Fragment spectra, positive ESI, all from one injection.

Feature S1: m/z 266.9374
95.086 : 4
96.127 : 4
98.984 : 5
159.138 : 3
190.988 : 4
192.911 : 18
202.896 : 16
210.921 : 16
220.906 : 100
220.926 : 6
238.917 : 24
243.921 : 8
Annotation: Reads as inorganic or metal-containing ion. Confidence 0.80. Eluted at 463 s.

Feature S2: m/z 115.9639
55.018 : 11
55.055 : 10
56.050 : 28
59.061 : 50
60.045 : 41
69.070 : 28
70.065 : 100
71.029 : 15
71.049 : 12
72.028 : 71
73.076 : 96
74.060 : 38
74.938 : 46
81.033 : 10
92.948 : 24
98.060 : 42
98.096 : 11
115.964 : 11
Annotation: Unknown. Eluted at 476 s.

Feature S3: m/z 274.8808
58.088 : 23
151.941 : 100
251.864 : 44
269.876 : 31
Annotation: Reads as inorganic or metal-containing ion. Confidence 0.65. Eluted at 500 s.

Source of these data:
Sample origin: Homo sapiens
Mass spectrometer: Q Exactive
Sample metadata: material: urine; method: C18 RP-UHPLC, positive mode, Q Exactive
Dataset: IIN - Seed Urine Data
